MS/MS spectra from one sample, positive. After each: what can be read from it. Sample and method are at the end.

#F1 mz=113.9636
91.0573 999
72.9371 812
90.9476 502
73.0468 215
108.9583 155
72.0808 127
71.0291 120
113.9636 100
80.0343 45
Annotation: Reads as iron adduct ion (FeC2H4NO+). (p = 0.97). RT = 13.1 min

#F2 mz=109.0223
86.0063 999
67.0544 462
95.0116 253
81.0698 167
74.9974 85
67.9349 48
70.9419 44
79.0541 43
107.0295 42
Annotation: Unassigned. RT = 13.3 min

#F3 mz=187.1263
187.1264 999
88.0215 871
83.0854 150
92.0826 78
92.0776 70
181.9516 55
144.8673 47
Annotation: [M+H]+ of C9H18N2S, probably 3-cyclohexyl-1,1-dimethylthiourea, CN(C)C(=S)NC1CCCCC1. (p = 0.74). RT = 13.2 min.
Assigned peaks: 83.0854 = C6H11+ from *C1CCCCC1 | 88.0215 = C3H6NS+ (loss of C6H13N) | 187.1264 = precursor
Possible structures for C9H18N2S [M+H]+ (probability): 3-cyclohexyl-1,1-dimethylthiourea, CN(C)C(=S)NC1CCCCC1 74% | something else 26%

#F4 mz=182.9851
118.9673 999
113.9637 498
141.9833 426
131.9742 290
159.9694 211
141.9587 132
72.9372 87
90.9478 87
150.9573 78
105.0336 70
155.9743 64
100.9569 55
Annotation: Likely inorganic or metal-containing ion. (p = 0.80). RT = 13.4 min

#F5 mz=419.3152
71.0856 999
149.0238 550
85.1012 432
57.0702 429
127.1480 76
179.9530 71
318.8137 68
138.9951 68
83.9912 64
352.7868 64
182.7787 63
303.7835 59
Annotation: Likely formula C26H42O4 ([M+H]+, ion C26H43O4+). (p = 0.95). RT = 13.1 min.
Assigned peaks: 57.0702 = C4H9+ | 71.0856 = C5H11+ | 85.1012 = C6H13+ | 127.1480 = C9H19+ | 149.0238 = C8H5O3+
Possible structures for C26H42O4 [M+H]+ (probability): Diisononyl phthalate, CC(C)CCCCCCOC(=O)c1ccccc1C(=O)OCCCCCCC(C)C 30% | Bis(3,5,5-trimethylhexyl) phthalate, CC(CCOC(=O)c1ccccc1C(=O)OCCC(C)CC(C)(C)C)CC(C)(C)C 5% | bis(2,4-dimethylheptyl) benzene-1,2-dicarboxylate, CCCC(C)CC(C)COC(=O)c1ccccc1C(=O)OCC(C)CC(C)CCC 3% | something else 62%

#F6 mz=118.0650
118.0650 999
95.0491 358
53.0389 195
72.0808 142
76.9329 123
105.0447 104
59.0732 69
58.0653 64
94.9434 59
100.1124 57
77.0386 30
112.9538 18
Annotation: The ion is C8H8N+. RT = 13.2 min

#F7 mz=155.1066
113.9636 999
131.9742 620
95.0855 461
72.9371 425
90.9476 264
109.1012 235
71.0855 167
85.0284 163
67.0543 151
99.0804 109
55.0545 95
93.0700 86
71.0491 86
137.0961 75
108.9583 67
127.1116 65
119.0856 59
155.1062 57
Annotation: Likely formula C9H14O2 ([M+H]+, ion C9H15O2+). Much of the strong signal is not assigned to this ion. RT = 13.1 min

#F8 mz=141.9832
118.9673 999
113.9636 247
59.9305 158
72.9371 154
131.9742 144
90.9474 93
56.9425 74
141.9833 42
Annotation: Likely inorganic or metal-containing ion. (p = 0.80). RT = 13.3 min

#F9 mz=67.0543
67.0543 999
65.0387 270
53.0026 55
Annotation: The ion is C5H7+. May be an in-source fragment. RT = 13.2 min

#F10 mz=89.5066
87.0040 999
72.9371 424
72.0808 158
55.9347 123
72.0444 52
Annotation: Unknown. RT = 13.5 min

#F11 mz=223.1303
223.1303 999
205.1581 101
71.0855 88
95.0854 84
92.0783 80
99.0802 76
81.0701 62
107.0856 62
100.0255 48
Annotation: Ion formula probably C11H20NaO3+. Another ion of the same compound would help confirm this. (p = 0.86). RT = 13.3 min.
Assigned peaks: 71.0855 = C5H11+ | 81.0701 = C6H9+ | 95.0854 = C7H11+ | 99.0802 = C6H11O+ | 107.0856 = C8H11+ | 223.1303 = precursor

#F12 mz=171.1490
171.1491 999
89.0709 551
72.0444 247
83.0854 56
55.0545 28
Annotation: Likely formula C9H18N2O ([M+H]+, ion C9H19N2O+). (p = 0.90). RT = 13.4 min.
Assigned peaks: 55.0545 = C4H7+ | 72.0444 = C3H6NO+ (loss of C6H13N) | 83.0854 = C6H11+ (loss of C3H8N2O) | 89.0709 = C3H9N2O+ (loss of C6H10) | 171.1491 = precursor
Possible structures for C9H18N2O [M+H]+ (probability): 3-Cyclohexyl-1,1-dimethylurea, CN(C)C(=O)NC1CCCCC1 28% | something else 72%

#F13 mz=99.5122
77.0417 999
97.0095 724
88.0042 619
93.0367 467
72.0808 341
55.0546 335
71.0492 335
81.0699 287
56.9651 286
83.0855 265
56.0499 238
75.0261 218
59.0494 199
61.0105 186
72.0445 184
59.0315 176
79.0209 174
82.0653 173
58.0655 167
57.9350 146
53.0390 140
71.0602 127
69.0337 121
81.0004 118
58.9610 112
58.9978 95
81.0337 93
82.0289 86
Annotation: No confident match or formula. RT = 13.0 min

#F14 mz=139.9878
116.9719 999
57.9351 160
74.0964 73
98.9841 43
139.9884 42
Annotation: Likely inorganic or metal-containing ion. (p = 0.80). RT = 13.3 min

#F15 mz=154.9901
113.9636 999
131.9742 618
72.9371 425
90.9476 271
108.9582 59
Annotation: Likely inorganic or metal-containing ion. (p = 0.80). RT = 13.3 min

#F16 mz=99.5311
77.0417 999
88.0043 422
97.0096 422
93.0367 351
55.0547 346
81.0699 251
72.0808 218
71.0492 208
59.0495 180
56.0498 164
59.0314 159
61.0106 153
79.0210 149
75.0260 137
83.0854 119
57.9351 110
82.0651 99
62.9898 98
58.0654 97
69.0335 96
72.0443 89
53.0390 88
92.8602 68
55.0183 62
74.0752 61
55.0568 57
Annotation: No confident match or formula. RT = 13.1 min

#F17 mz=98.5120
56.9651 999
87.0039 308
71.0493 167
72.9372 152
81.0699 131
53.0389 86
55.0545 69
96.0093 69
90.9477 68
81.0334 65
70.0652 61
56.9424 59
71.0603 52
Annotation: No confident match or formula. RT = 13.1 min

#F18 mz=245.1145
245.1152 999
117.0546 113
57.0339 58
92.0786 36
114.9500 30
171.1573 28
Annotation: Ion formula probably C13H18NaO3+. (p = 0.55). RT = 13.4 min.
Assigned peaks: 57.0339 = C3H5O+ | 117.0546 = C5H9O3+ | 245.1152 = precursor

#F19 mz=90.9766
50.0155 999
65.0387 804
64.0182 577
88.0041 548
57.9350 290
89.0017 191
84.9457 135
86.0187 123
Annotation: No annotation. RT = 13.3 min

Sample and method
Species: Homo sapiens
Preparation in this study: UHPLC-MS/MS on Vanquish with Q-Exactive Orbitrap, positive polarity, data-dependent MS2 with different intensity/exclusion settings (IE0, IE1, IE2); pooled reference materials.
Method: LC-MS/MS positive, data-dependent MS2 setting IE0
Material: breast milk
Study: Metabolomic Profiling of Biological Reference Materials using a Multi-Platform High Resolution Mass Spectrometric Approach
